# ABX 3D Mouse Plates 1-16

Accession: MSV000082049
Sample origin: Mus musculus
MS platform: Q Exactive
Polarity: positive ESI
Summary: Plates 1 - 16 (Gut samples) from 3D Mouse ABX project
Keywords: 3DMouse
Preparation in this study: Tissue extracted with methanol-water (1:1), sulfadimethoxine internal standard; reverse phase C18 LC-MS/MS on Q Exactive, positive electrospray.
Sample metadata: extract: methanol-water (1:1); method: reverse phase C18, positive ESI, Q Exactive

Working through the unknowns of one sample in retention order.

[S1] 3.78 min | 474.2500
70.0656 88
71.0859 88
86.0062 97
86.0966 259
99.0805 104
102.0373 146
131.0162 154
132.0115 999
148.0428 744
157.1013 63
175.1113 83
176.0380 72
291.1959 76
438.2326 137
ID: C23H40NO7S+; most likely C23H39NO7S as [M+H]+. No structure assigned. Confidence 0.85.
Annotated peaks: 70.0656 C4H8N+ | 71.0859 C5H11+ | 86.0062 C3H4NS+ | 86.0966 C5H12N+ | 99.0805 C6H11O+ | 102.0373 C4H8NS+ | 131.0162 C5H7O2S+ | 132.0115 C4H6NO2S+ | 148.0428 C5H10NO2S+ | 157.1013 C12H13+ | 175.1113 C12H15O+ | 176.0380 C6H10NO3S+ | 291.1959 C18H27O3+ | 438.2326 C23H36NO5S+

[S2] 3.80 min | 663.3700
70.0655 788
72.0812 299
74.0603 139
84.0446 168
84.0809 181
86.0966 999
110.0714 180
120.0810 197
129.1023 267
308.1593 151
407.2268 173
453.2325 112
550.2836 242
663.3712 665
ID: C30H52N6NaO9+; most likely C30H52N6O9 as [M+Na]+. No structure assigned. Another ion of the same compound would help confirm this. Confidence 0.75.
Annotated peaks: 70.0655 C4H8N+ | 72.0812 C4H10N+ | 74.0603 C3H8NO+ | 84.0446 C4H6NO+ | 84.0809 C5H10N+ | 86.0966 C5H12N+ | 110.0714 C5H8N3+ | 120.0810 C8H10N+ | 308.1593 C13H23N3NaO4+ | 550.2836 C24H41N5NaO8+ | 663.3712 C30H52N6NaO9+ precursor

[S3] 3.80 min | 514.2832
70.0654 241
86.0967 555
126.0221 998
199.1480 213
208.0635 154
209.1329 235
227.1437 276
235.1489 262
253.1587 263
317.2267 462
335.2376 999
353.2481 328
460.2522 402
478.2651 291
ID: Tentatively 7-oxo-taurodeoxycholate, CC(CCC(=O)NCCS(=O)(=O)O)C1CCC2C3C(=O)CC4CC(O)CCC4(C)C3CC(O)C12C (C26H43NO7S, [M+H]+). Confidence 0.54.
Annotated peaks: 70.0654 C4H8N+ | 86.0967 C5H12N+ | 126.0221 C2H8NO3S+ | 199.1480 C15H19+ | 208.0635 C7H14NO4S+ | 209.1329 C16H17+ | 227.1437 C16H19O+ | 235.1489 C18H19+ | 253.1587 C18H21O+ | 317.2267 C24H29+ | 335.2376 C24H31O+ | 353.2481 C24H33O2+ | 460.2522 C26H38NO4S+
Chance of each structure for C26H43NO7S [M+H]+: 54% 7-oxo-taurodeoxycholate, CC(CCC(=O)NCCS(=O)(=O)O)C1CCC2C3C(=O)CC4CC(O)CCC4(C)C3CC(O)C12C | 46% not listed

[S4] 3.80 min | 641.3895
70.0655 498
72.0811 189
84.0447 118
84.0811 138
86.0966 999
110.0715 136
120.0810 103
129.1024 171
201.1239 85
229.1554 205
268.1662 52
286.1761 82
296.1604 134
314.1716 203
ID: Tentative composition C30H53N6O9+. Confidence 0.81.
Annotated peaks: 70.0655 C4H8N+ | 72.0811 C4H10N+ | 84.0447 C4H6NO+ | 84.0811 C5H10N+ | 86.0966 C5H12N+ | 110.0715 C5H8N3+ | 120.0810 C8H10N+ | 201.1239 C9H17N2O3+ | 229.1554 C11H21N2O3+ | 268.1662 C13H22N3O3+ | 286.1761 C13H24N3O4+ | 296.1604 C14H22N3O4+ | 314.1716 C14H24N3O5+

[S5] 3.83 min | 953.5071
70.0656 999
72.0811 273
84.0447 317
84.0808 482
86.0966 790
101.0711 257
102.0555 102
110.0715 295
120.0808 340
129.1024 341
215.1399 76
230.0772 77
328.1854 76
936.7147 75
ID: C44H70N10NaO12+; most likely C44H70N10O12 as [M+Na]+. No structure assigned. Another ion of the same compound would help confirm this. Confidence 0.73.
Annotated peaks: 70.0656 C4H8N+ | 72.0811 C4H10N+ | 84.0447 C4H6NO+ | 84.0808 C5H10N+ | 86.0966 C5H12N+ | 101.0711 C4H9N2O+ | 102.0555 C4H8NO2+ | 110.0715 C5H8N3+ | 120.0808 C8H10N+ | 215.1399 C10H19N2O3+

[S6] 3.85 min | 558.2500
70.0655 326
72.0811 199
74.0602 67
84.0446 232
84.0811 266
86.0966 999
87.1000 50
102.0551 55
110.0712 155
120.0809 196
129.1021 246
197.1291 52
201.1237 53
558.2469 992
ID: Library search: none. Formula candidates: C21H40N3O14+, score 0.60. If C21H40N3O14+: peaks explained: 201.1237 C9H17N2O3+, 197.1291 C10H17N2O2+, 120.0809 C8H10N+, 110.0712 C5H8N3+, 102.0551 C4H8NO2+, 86.0966 C5H12N+, 84.0811 C5H10N+, 84.0446 C4H6NO+, 74.0602 C3H8NO+, 72.0811 C4H10N+, 70.0655 C4H8N+.

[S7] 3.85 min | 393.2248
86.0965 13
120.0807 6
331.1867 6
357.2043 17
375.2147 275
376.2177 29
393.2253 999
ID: Tentatively TXB2, CCCCCC(O)C=CC1OC(O)CC(O)C1CC=CCCCC(=O)O (C20H34O6, [M+Na]+). Confidence 0.52.
Annotated peaks: 375.2147 C20H32NaO5+ | 393.2253 C20H34NaO6+ precursor
Chance of each structure for C20H34O6 [M+Na]+: 52% TXB2, CCCCCC(O)C=CC1OC(O)CC(O)C1CC=CCCCC(=O)O | 8% 6-keto-PGF1a, CCCCCC(O)C=CC1C(O)CC(O)C1CC(=O)CCCCC(=O)O | 40% not listed

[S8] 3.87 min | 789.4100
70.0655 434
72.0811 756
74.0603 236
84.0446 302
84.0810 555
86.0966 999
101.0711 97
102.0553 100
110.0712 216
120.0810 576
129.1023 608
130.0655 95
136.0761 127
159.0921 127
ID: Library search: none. No confident formula. Small ions: 159.0921 C10H11N2+, 136.0761 C8H10NO+, 130.0655 C9H8N+, 120.0810 C8H10N+, 110.0712 C5H8N3+, 102.0553 C4H8NO2+, 101.0711 C4H9N2O+, 86.0966 C5H12N+, 84.0810 C5H10N+, 84.0446 C4H6NO+, 74.0603 C3H8NO+, 72.0811 C4H10N+, 70.0655 C4H8N+. Commonly read as 120.0810 (phenylalanine immonium), 110.0712 (histidine immonium), 86.0966 (leucine or isoleucine immonium), though other structures fit.

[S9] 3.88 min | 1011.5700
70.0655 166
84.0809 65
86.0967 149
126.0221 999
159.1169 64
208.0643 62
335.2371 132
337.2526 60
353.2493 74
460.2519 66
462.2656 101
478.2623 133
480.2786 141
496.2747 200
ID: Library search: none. No confident formula. Small ions: 159.1169 C12H15+, 86.0967 C5H12N+, 84.0809 C5H10N+, 70.0655 C4H8N+. Commonly read as 70.0655 (proline immonium), though other structures fit.

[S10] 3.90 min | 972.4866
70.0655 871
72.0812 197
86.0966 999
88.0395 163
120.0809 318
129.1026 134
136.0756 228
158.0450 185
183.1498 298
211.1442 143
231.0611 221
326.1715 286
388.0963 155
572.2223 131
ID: Tentative composition C50H67N8O12+. The selected precursor is its M+1 isotope peak. Confidence 0.55.

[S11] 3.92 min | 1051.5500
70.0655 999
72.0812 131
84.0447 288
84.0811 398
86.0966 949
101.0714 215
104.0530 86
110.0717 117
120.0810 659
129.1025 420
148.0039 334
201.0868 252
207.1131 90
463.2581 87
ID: Tentative composition C52H86N2NaO14S2+. The selected precursor is its M+2 isotope peak. Confidence 0.79.

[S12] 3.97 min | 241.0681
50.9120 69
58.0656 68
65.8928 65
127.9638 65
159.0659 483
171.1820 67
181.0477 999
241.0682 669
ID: Tentatively triacetin, CC(=O)OCC(COC(C)=O)OC(C)=O (C9H14O6, [M+Na]+). Confidence 0.55.
Annotated peaks: 159.0659 C7H11O4+ | 181.0477 C7H10NaO4+ | 241.0682 C9H14NaO6+ precursor
Chance of each structure for C9H14O6 [M+Na]+: 55% triacetin, CC(=O)OCC(COC(C)=O)OC(C)=O | 6% dimethyl 3-acetyloxypentanedioate, COC(=O)CC(CC(=O)OC)OC(C)=O | 39% not listed

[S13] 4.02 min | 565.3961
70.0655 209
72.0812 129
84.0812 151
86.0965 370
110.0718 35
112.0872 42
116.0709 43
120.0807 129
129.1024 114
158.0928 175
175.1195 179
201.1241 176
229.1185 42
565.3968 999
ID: Tentatively Arg-CA, CC(CCC(=O)NC(CCCNC(=N)N)C(=O)O)C1CCC2C3C(O)CC4CC(O)CCC4(C)C3CC(O)C12C or a related isomer (C30H52N4O6, [M+H]+). Class: Steroids and steroid derivatives. Confidence 0.62.
Annotated peaks: 70.0655 C4H8N+ | 72.0812 C4H10N+ | 84.0812 C5H10N+ | 86.0965 C5H12N+ | 110.0718 C5H8N3+ | 112.0872 C5H10N3+ | 116.0709 C5H10NO2+ | 120.0807 C8H10N+ | 158.0928 C6H12N3O2+ | 175.1195 C6H15N4O2+ | 201.1241 C9H17N2O3+ | 229.1185 C10H17N2O4+ | 565.3968 C30H53N4O6+ precursor

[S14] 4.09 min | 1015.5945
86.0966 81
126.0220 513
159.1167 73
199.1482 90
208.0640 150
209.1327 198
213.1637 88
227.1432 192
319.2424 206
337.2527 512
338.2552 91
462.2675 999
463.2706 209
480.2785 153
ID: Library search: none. No confident formula. Small ions: 159.1167 C12H15+, 86.0966 C5H12N+.

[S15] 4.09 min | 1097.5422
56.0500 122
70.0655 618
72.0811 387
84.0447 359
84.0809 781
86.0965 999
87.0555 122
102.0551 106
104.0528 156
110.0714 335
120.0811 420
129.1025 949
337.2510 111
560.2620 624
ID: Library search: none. No confident formula. Small ions: 120.0811 C8H10N+, 110.0714 C5H8N3+, 102.0551 C4H8NO2+, 87.0555 C3H7N2O+, 86.0965 C5H12N+, 84.0809 C5H10N+, 84.0447 C4H6NO+, 72.0811 C4H10N+, 70.0655 C4H8N+, 56.0500 C3H6N+. Commonly read as 120.0811 (phenylalanine immonium), 110.0714 (histidine immonium), 86.0965 (leucine or isoleucine immonium), though other structures fit.

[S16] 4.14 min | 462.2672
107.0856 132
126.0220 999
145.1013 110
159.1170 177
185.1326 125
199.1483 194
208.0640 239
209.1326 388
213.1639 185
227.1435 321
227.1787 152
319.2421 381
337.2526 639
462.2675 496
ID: Tentative composition C26H40NO4S+. Confidence 0.64.
Annotated peaks: 107.0856 C8H11+ | 126.0220 C2H8NO3S+ | 145.1013 C11H13+ | 159.1170 C12H15+ | 185.1326 C14H17+ | 199.1483 C15H19+ | 208.0640 C7H14NO4S+ | 209.1326 C16H17+ | 213.1639 C16H21+ | 227.1435 C16H19O+ | 319.2421 C24H31+ | 337.2526 C24H33O+ | 462.2675 C26H40NO4S+ precursor

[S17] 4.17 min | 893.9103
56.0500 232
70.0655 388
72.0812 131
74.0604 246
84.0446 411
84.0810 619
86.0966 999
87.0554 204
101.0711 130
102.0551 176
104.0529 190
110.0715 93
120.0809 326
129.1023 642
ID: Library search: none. No confident formula. Small ions: 120.0809 C8H10N+, 110.0715 C5H8N3+, 102.0551 C4H8NO2+, 101.0711 C4H9N2O+, 87.0554 C3H7N2O+, 86.0966 C5H12N+, 84.0810 C5H10N+, 84.0446 C4H6NO+, 74.0604 C3H8NO+, 72.0812 C4H10N+, 70.0655 C4H8N+, 56.0500 C3H6N+. Commonly read as 120.0809 (phenylalanine immonium), 86.0966 (leucine or isoleucine immonium), 84.0810 (lysine or pipecolate immonium), though other structures fit.

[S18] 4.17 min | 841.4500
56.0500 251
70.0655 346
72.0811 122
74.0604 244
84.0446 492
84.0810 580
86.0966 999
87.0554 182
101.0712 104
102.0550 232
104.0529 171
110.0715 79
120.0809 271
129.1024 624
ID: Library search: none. No confident formula. Small ions: 120.0809 C8H10N+, 110.0715 C5H8N3+, 102.0550 C4H8NO2+, 101.0712 C4H9N2O+, 87.0554 C3H7N2O+, 86.0966 C5H12N+, 84.0810 C5H10N+, 84.0446 C4H6NO+, 74.0604 C3H8NO+, 72.0811 C4H10N+, 70.0655 C4H8N+, 56.0500 C3H6N+. Commonly read as 120.0809 (phenylalanine immonium), 86.0966 (leucine or isoleucine immonium), 84.0810 (lysine or pipecolate immonium), though other structures fit.

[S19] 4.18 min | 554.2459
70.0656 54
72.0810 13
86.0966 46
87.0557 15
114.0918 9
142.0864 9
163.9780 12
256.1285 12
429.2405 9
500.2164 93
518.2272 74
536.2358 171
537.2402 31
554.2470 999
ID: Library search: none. Formula candidates: C27H37N3NaO8+, score 0.17. Precursor loses H2O to 536.2358, 3 H2O to 500.2164. Small ions: 142.0864 C7H12NO2+, 114.0918 C6H12NO+, 87.0557 C3H7N2O+, 86.0966 C5H12N+, 72.0810 C4H10N+, 70.0656 C4H8N+. Commonly read as 86.0966 (leucine or isoleucine immonium), 70.0656 (proline immonium), though other structures fit.

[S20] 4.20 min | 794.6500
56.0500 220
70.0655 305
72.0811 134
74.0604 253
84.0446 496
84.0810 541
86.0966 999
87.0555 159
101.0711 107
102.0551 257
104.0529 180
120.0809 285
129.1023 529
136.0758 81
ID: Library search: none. No confident formula. Small ions: 136.0758 C8H10NO+, 120.0809 C8H10N+, 102.0551 C4H8NO2+, 101.0711 C4H9N2O+, 87.0555 C3H7N2O+, 86.0966 C5H12N+, 84.0810 C5H10N+, 84.0446 C4H6NO+, 74.0604 C3H8NO+, 72.0811 C4H10N+, 70.0655 C4H8N+, 56.0500 C3H6N+. Commonly read as 120.0809 (phenylalanine immonium), 86.0966 (leucine or isoleucine immonium), 84.0810 (lysine or pipecolate immonium), though other structures fit.

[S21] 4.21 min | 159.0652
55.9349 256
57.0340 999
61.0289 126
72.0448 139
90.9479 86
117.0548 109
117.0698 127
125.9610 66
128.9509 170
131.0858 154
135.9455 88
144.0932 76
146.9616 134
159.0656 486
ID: Tentative composition C7H11O4+. Confidence 0.74.
Annotated peaks: 57.0340 C3H5O+ | 61.0289 C2H5O2+ | 117.0548 C5H9O3+ | 159.0656 C7H11O4+ precursor
Chance of each structure: 18% Glyceryl diacetate, CC(=O)OCC(CO)OC(C)=O as [M+H-H2O]+ | 4% [(E)-3-acetyloxyprop-2-enyl] acetate, CC(=O)OC=CCOC(C)=O as [M+H]+ | 3% 2-acetyloxyprop-1-enyl acetate, CC(=O)OC=C(C)OC(C)=O as [M+H]+ | 75% not listed

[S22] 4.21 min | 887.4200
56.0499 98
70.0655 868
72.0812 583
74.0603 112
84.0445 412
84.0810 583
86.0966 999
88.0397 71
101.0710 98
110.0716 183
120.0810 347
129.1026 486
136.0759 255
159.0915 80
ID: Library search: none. No confident formula. Small ions: 159.0915 C10H11N2+, 136.0759 C8H10NO+, 120.0810 C8H10N+, 110.0716 C5H8N3+, 101.0710 C4H9N2O+, 88.0397 C3H6NO2+, 86.0966 C5H12N+, 84.0810 C5H10N+, 84.0445 C4H6NO+, 74.0603 C3H8NO+, 72.0812 C4H10N+, 70.0655 C4H8N+, 56.0499 C3H6N+. Commonly read as 136.0759 (tyrosine immonium), 120.0810 (phenylalanine immonium), 110.0716 (histidine immonium), though other structures fit.

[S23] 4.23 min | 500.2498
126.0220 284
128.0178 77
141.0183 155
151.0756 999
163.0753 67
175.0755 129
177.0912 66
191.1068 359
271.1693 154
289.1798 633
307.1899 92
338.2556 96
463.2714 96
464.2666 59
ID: C24H38NO10+; most likely C24H34O10 as [M+NH4]+. No structure assigned. Confidence 0.71.
Annotated peaks: 141.0183 C6H5O4+ | 151.0756 C9H11O2+ | 163.0753 C10H11O2+ | 175.0755 C11H11O2+ | 177.0912 C11H13O2+ | 191.1068 C12H15O2+ | 271.1693 C18H23O2+ | 289.1798 C18H25O3+ | 307.1899 C18H27O4+

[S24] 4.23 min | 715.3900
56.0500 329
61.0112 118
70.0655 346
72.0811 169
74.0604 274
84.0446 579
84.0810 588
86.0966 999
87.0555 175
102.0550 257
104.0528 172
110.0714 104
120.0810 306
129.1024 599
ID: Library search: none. No confident formula. Small ions: 120.0810 C8H10N+, 110.0714 C5H8N3+, 102.0550 C4H8NO2+, 87.0555 C3H7N2O+, 86.0966 C5H12N+, 84.0810 C5H10N+, 84.0446 C4H6NO+, 74.0604 C3H8NO+, 72.0811 C4H10N+, 70.0655 C4H8N+, 56.0500 C3H6N+. Commonly read as 120.0810 (phenylalanine immonium), 86.0966 (leucine or isoleucine immonium), 84.0810 (lysine or pipecolate immonium), though other structures fit.

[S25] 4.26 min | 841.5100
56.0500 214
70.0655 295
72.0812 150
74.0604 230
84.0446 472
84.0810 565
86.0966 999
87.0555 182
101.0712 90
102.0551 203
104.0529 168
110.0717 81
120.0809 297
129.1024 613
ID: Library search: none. No confident formula. Small ions: 120.0809 C8H10N+, 110.0717 C5H8N3+, 102.0551 C4H8NO2+, 101.0712 C4H9N2O+, 87.0555 C3H7N2O+, 86.0966 C5H12N+, 84.0810 C5H10N+, 84.0446 C4H6NO+, 74.0604 C3H8NO+, 72.0812 C4H10N+, 70.0655 C4H8N+, 56.0500 C3H6N+. Commonly read as 120.0809 (phenylalanine immonium), 86.0966 (leucine or isoleucine immonium), 84.0810 (lysine or pipecolate immonium), though other structures fit.

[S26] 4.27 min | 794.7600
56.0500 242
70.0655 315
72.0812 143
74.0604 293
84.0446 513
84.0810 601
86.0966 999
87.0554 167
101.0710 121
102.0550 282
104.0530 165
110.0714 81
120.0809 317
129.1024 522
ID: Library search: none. No confident formula. Small ions: 120.0809 C8H10N+, 110.0714 C5H8N3+, 102.0550 C4H8NO2+, 101.0710 C4H9N2O+, 87.0554 C3H7N2O+, 86.0966 C5H12N+, 84.0810 C5H10N+, 84.0446 C4H6NO+, 74.0604 C3H8NO+, 72.0812 C4H10N+, 70.0655 C4H8N+, 56.0500 C3H6N+. Commonly read as 120.0809 (phenylalanine immonium), 86.0966 (leucine or isoleucine immonium), 84.0810 (lysine or pipecolate immonium), though other structures fit.

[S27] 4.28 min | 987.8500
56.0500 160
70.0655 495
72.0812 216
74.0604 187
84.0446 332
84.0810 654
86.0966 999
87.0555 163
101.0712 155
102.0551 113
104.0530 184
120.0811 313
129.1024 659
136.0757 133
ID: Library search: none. No confident formula. Small ions: 136.0757 C8H10NO+, 120.0811 C8H10N+, 102.0551 C4H8NO2+, 101.0712 C4H9N2O+, 87.0555 C3H7N2O+, 86.0966 C5H12N+, 84.0810 C5H10N+, 84.0446 C4H6NO+, 74.0604 C3H8NO+, 72.0812 C4H10N+, 70.0655 C4H8N+, 56.0500 C3H6N+. Commonly read as 120.0811 (phenylalanine immonium), 86.0966 (leucine or isoleucine immonium), 84.0810 (lysine or pipecolate immonium), though other structures fit.

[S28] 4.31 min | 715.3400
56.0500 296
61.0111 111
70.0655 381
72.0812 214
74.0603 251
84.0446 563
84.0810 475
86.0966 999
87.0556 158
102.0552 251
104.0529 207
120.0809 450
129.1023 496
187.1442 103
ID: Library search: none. No confident formula. Small ions: 120.0809 C8H10N+, 102.0552 C4H8NO2+, 87.0556 C3H7N2O+, 86.0966 C5H12N+, 84.0810 C5H10N+, 84.0446 C4H6NO+, 74.0603 C3H8NO+, 72.0812 C4H10N+, 70.0655 C4H8N+, 56.0500 C3H6N+. Commonly read as 120.0809 (phenylalanine immonium), 86.0966 (leucine or isoleucine immonium), 84.0810 (lysine or pipecolate immonium), though other structures fit.

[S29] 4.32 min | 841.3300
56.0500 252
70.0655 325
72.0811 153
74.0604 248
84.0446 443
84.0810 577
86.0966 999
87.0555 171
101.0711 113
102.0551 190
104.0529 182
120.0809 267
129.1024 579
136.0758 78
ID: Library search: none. No confident formula. Small ions: 136.0758 C8H10NO+, 120.0809 C8H10N+, 102.0551 C4H8NO2+, 101.0711 C4H9N2O+, 87.0555 C3H7N2O+, 86.0966 C5H12N+, 84.0810 C5H10N+, 84.0446 C4H6NO+, 74.0604 C3H8NO+, 72.0811 C4H10N+, 70.0655 C4H8N+, 56.0500 C3H6N+. Commonly read as 120.0809 (phenylalanine immonium), 86.0966 (leucine or isoleucine immonium), 84.0810 (lysine or pipecolate immonium), though other structures fit.
